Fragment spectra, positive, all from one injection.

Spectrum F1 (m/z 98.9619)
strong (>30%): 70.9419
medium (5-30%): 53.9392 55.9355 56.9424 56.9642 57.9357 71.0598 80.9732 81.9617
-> Reads as inorganic or metal-containing ion.

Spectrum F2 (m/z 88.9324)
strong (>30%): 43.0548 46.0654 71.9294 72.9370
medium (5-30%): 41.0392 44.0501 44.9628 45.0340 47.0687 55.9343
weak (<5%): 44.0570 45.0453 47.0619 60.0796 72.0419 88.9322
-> Probably not a sample metabolite as such: iron adduct ion, FeHO2+.

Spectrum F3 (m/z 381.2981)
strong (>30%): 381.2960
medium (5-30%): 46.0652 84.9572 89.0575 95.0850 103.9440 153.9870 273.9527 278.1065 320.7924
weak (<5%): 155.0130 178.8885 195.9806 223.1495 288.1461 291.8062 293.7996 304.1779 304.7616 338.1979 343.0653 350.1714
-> By mass alone: 95.0850 C7H11+, 46.0652 C2H8N+.

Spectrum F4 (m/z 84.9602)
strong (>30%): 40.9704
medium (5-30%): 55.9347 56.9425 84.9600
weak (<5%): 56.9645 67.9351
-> Reads as inorganic or metal-containing ion.

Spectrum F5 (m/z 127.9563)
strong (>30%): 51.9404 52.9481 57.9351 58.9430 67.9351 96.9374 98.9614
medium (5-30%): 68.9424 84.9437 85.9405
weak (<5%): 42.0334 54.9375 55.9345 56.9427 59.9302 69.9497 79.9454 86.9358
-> Reads as inorganic or metal-containing ion.

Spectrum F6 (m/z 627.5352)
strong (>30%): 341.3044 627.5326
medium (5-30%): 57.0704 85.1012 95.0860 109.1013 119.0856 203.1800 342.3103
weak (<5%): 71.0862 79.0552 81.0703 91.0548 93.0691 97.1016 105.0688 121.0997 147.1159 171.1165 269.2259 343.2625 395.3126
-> Ion formula probably C41H71O4+.
Peak assignments: 627.5326: precursor | 343.2625: C23H35O2+ | 341.3044: C21H41O3+ | 269.2259: C20H29+ | 203.1800: C15H23+ | 171.1165: C13H15+ | 147.1159: C11H15+ | 119.0856: C9H11+ | 109.1013: C8H13+ | 97.1016: C7H13+ | 95.0860: C7H11+ | 93.0691: C7H9+ | 91.0548: C7H7+ | 85.1012: C6H13+ | 81.0703: C6H9+ | 71.0862: C5H11+ | 57.0704: C4H9+

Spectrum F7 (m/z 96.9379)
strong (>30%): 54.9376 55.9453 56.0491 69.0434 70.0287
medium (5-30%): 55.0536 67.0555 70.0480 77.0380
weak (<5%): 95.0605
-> Reads as inorganic or metal-containing ion. A better scan would help confirm this.

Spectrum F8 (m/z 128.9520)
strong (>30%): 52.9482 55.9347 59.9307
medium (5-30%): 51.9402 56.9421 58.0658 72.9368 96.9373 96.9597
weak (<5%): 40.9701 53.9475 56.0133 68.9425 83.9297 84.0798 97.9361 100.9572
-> Reads as inorganic or metal-containing ion.

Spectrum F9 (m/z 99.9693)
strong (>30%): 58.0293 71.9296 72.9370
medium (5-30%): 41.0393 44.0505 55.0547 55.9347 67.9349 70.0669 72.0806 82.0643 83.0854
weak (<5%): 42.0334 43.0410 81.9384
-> Unassigned.

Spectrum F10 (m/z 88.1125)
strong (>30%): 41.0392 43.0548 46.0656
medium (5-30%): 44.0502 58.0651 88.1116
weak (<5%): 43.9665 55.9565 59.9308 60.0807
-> Ion C5H14N+, likely [M+H]+ of C5H13N; structure open. Class: Organonitrogen compounds.
Peak assignments: 88.1116: precursor | 58.0651: C3H8N+ (C2H6 lost) | 46.0656: C2H8N+ (C3H6 lost) | 44.0502: C2H6N+ (C3H8 lost) | 43.0548: C3H7+ (C2H7N lost) | 41.0392: C3H5+ (C2H9N lost)
Ranked candidates for C5H13N [M+H]+: N-ethylpropan-1-amine, CCCNCC: 0.16 | N,N-dimethylpropan-1-amine, CCCN(C)C: 0.08 | N-ethylpropan-2-amine, CCNC(C)C: 0.04 | methanidyl-methyl-propan-2-ylazanium, [CH2-][NH+](C)C(C)C: 0.03 | something else: 0.69

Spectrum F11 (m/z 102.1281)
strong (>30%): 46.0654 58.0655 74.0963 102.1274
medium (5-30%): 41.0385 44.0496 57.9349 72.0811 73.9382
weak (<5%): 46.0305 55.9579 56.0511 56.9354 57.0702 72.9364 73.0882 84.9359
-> [M+H]+ of C6H15N, probably Triethylamine, CCN(CC)CC.
Peak assignments: 102.1274: precursor | 74.0963: C4H12N+ (C2H4 lost) | 72.0811: C4H10N+ (C2H6 lost) | 58.0655: C3H8N+ (C3H8 lost) | 46.0654: C2H8N+ (C4H8 lost) | 44.0496: C2H6N+ (C4H10 lost) | 41.0385: C3H5+ (C3H11N lost)
Ranked candidates for C6H15N [M+H]+: Triethylamine, CCN(CC)CC: 0.80 | something else: 0.20

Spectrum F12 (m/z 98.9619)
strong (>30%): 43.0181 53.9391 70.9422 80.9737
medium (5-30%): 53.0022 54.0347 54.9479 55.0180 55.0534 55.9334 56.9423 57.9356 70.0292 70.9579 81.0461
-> Reads as inorganic or metal-containing ion. A better scan would help confirm this.

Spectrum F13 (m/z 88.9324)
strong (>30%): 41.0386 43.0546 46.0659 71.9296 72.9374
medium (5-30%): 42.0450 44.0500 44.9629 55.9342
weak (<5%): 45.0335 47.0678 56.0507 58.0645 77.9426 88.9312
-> Probably not a sample metabolite as such: iron adduct ion, FeHO2+.

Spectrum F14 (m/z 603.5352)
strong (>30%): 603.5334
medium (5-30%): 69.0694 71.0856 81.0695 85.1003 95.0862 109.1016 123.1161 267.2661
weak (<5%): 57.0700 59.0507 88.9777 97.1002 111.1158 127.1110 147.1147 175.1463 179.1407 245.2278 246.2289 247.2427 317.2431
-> Ion formula probably C39H71O4+.
Peak assignments: 603.5334: precursor | 247.2427: C18H31+ | 127.1110: C8H15O+ | 123.1161: C9H15+ | 111.1158: C8H15+ | 109.1016: C8H13+ | 97.1002: C7H13+ | 95.0862: C7H11+ | 85.1003: C6H13+ | 81.0695: C6H9+ | 71.0856: C5H11+ | 69.0694: C5H9+ | 57.0700: C4H9+

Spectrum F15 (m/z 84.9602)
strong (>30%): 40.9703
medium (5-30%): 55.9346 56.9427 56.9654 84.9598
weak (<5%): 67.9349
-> Reads as inorganic or metal-containing ion.

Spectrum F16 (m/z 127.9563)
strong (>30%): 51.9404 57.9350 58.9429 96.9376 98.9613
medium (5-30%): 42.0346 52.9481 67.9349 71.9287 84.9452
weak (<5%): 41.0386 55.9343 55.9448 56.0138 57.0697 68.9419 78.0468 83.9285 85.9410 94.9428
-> Reads as inorganic or metal-containing ion.

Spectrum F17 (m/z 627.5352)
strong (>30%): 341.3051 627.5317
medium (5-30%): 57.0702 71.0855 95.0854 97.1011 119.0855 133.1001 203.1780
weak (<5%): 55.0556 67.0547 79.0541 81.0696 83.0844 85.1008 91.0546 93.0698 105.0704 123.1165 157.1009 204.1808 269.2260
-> Ion formula probably C41H71O4+.
Peak assignments: 627.5317: precursor | 341.3051: C21H41O3+ | 269.2260: C20H29+ | 157.1009: C12H13+ | 123.1165: C9H15+ | 119.0855: C9H11+ | 105.0704: C8H9+ | 97.1011: C7H13+ | 95.0854: C7H11+ | 93.0698: C7H9+ | 91.0546: C7H7+ | 85.1008: C6H13+ | 81.0696: C6H9+ | 79.0541: C6H7+ | 71.0855: C5H11+ | 67.0547: C5H7+ | 57.0702: C4H9+

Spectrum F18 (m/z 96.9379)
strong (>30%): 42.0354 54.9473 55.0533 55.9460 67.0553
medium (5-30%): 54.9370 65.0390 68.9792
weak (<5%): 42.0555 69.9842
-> Reads as inorganic or metal-containing ion. A better scan would help confirm this.

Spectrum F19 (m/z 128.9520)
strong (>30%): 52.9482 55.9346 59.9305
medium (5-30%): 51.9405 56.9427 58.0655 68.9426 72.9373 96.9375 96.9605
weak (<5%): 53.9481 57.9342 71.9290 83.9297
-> Reads as inorganic or metal-containing ion.

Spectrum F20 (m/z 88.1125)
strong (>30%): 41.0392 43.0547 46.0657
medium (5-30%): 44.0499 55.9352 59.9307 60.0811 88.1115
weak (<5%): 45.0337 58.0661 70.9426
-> Ion C5H14N+, likely [M+H]+ of C5H13N; structure open.
Peak assignments: 88.1115: precursor | 60.0811: C3H10N+ (C2H4 lost) | 46.0657: C2H8N+ (C3H6 lost) | 44.0499: C2H6N+ (C3H8 lost) | 43.0547: C3H7+ (C2H7N lost) | 41.0392: C3H5+ (C2H9N lost)
Ranked candidates for C5H13N [M+H]+: N-ethylpropan-1-amine, CCCNCC: 0.16 | N,N-dimethylpropan-1-amine, CCCN(C)C: 0.08 | N-ethylpropan-2-amine, CCNC(C)C: 0.04 | methanidyl-methyl-propan-2-ylazanium, [CH2-][NH+](C)C(C)C: 0.03 | something else: 0.69

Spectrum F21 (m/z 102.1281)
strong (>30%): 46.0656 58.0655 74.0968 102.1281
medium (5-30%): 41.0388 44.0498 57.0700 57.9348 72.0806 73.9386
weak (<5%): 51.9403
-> [M+H]+ of C6H15N, probably Triethylamine, CCN(CC)CC.
Peak assignments: 102.1281: precursor | 74.0968: C4H12N+ (C2H4 lost) | 72.0806: C4H10N+ (C2H6 lost) | 58.0655: C3H8N+ (C3H8 lost) | 57.0700: C4H9+ (C2H7N lost) | 46.0656: C2H8N+ (C4H8 lost) | 44.0498: C2H6N+ (C4H10 lost) | 41.0388: C3H5+ (C3H11N lost)
Ranked candidates for C6H15N [M+H]+: Triethylamine, CCN(CC)CC: 0.80 | something else: 0.20

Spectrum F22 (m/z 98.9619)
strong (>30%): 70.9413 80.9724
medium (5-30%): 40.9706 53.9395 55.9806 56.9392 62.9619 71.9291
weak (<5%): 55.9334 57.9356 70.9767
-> Reads as inorganic or metal-containing ion.

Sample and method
Organism: Homo sapiens
Acquired on: 6545 Q-TOF LC/MS
Sample metadata: dose: 10 uL injection
Title: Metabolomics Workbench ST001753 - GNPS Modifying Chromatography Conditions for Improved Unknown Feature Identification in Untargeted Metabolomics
